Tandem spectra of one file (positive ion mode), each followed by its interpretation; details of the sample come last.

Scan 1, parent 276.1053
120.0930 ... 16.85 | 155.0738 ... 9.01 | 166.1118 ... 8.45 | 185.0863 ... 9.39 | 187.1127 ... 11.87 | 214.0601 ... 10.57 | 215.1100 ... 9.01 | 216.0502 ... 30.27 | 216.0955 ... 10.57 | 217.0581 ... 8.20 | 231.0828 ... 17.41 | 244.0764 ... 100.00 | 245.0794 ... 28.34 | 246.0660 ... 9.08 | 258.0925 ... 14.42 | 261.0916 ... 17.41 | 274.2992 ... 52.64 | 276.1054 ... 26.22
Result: Mass differences fit H2O to 258.0925, CH3NO to 231.0828. No confident formula. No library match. RT = 9.7 min

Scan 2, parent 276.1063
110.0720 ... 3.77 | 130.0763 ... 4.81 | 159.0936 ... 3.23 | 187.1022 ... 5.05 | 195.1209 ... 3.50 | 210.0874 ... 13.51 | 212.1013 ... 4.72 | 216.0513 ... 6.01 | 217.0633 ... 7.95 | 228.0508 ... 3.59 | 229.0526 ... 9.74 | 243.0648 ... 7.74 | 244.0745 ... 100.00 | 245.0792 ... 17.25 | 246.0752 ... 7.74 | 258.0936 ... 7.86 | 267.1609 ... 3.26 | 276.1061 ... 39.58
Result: No confident formula. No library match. RT = 18.4 min

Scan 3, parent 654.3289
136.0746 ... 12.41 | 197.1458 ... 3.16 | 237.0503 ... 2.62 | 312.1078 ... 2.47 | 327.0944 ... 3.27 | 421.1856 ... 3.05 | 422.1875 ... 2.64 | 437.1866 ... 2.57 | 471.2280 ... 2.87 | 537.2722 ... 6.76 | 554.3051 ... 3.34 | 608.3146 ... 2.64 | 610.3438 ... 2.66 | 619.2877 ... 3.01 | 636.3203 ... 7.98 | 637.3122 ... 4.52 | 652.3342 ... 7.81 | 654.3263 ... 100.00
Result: Mass differences fit H2O to 636.3203, H2O + NH3 to 619.2877, CO2 to 610.3438. No confident formula. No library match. RT = 8.7 min

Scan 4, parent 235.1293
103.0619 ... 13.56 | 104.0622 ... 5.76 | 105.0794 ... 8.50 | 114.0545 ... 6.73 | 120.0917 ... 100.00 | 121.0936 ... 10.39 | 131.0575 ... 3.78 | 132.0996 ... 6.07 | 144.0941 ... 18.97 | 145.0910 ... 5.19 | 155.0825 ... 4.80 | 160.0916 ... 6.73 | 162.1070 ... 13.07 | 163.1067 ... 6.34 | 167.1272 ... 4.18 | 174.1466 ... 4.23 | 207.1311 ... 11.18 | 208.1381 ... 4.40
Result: Tentative formulas, best first: C9H19N2O5+ (score 0.09, explains 47%). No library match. RT = 8.7 min

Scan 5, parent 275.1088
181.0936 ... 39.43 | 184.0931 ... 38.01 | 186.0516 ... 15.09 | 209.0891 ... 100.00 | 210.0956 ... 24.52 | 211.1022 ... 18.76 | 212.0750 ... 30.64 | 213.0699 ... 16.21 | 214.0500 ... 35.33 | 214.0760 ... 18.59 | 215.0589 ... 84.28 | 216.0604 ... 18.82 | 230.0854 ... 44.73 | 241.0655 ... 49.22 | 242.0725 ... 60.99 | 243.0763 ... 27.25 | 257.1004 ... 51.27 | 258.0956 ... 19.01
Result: Mass differences fit H2O to 257.1004, CH3NO to 230.0854. No confident formula. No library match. RT = 10.7 min

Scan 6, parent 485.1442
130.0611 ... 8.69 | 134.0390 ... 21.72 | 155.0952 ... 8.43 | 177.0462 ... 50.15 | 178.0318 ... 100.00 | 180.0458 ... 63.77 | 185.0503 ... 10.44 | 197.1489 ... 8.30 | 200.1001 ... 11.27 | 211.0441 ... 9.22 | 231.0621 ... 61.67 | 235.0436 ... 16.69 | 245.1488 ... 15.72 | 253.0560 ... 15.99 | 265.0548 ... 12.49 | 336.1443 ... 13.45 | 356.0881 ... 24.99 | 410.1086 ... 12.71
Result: Mass differences fit C2H5NO2 to 410.1086. Tentative formulas, best first: C17H29N2O12S+ (score 0.13, explains 97%). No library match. RT = 9.4 min

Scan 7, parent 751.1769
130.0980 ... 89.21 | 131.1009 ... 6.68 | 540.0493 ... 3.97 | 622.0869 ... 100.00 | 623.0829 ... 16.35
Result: Tentative formulas, best first: C33H35O20+ (score 0.17, explains 81%). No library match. RT = 1.9 min

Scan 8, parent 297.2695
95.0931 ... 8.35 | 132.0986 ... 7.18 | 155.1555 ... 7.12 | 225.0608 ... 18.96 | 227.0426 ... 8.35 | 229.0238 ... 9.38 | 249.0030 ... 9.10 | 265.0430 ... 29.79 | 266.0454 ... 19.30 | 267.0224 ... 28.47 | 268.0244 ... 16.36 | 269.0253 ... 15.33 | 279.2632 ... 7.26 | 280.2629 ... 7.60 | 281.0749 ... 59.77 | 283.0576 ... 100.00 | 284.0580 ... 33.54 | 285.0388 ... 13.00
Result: By mass alone: 155.1555 C9H19N2+. No confident formula. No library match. RT = 10.8 min

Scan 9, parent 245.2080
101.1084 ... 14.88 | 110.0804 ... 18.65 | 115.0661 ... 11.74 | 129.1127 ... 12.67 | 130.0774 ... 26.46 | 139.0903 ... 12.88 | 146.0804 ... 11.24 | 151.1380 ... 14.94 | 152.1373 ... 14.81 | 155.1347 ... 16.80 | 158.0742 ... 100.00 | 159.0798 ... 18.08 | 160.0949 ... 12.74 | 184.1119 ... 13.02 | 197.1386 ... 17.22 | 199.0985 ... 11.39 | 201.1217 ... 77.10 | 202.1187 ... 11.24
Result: By mass alone: 101.1084 C5H13N2+. No confident formula. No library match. RT = 8.5 min

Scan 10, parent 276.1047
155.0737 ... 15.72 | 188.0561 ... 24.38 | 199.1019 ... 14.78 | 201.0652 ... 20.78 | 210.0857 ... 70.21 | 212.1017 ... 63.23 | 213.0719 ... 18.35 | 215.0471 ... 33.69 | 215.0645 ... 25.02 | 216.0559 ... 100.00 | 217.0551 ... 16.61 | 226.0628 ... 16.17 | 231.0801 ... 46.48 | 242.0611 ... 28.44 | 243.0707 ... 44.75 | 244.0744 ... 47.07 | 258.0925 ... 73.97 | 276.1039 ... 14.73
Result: Mass differences fit H2O to 258.0925. Tentative formulas, best first: C15H15FNO3+ (score 0.18, explains 72%). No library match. RT = 10.1 min

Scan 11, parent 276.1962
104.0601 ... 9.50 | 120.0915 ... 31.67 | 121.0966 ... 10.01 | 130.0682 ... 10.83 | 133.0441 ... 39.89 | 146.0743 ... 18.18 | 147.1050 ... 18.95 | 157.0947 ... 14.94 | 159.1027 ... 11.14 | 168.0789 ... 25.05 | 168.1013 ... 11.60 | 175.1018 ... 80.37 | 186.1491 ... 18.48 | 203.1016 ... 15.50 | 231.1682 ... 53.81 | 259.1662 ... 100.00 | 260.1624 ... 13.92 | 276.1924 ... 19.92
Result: Tentative composition C17H26NO2+. Some main peaks are unassigned, so the spectrum may be mixed. RT = 8.3 min

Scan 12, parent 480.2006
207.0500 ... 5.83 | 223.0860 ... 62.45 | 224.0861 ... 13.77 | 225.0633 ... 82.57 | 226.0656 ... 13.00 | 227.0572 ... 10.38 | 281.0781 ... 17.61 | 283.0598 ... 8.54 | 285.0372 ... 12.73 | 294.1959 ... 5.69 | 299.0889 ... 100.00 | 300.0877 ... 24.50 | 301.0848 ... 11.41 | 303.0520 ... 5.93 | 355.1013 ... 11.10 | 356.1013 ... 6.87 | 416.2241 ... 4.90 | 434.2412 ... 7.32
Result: No confident formula. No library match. RT = 11.7 min

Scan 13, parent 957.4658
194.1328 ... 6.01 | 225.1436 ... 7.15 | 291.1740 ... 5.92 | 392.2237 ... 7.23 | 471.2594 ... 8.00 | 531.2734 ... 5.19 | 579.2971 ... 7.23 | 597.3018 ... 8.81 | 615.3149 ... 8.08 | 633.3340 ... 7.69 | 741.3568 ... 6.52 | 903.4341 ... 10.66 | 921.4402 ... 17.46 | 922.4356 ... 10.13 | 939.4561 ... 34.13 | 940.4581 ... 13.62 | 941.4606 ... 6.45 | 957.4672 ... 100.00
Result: Mass differences fit H2O to 939.4561, H2O + NH3 to 922.4356, 2 H2O to 921.4402, 3 H2O to 903.4341. No confident formula. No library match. RT = 1.3 min

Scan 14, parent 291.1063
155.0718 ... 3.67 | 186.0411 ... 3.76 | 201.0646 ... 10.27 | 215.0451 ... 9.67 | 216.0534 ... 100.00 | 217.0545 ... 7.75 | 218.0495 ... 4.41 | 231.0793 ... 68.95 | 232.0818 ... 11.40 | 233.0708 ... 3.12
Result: Likely metal adduct ion. Estimated probability 0.55. RT = 10.4 min

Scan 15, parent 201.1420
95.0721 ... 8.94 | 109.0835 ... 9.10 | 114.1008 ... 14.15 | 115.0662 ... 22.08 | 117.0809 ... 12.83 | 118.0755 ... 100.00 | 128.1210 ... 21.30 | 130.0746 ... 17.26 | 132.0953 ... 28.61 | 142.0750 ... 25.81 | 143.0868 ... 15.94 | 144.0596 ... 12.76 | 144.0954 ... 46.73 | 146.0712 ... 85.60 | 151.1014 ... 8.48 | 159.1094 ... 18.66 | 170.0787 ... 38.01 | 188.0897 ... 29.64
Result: By mass alone: 114.1008 C5H12N3+. No confident formula. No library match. RT = 8.4 min

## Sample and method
Organism listed for the study: Colostethus panamansis
Mass spectrometer: maXis
Setting: ventral skin
Extract: ethyl acetate
Medium: R2A broth
Study: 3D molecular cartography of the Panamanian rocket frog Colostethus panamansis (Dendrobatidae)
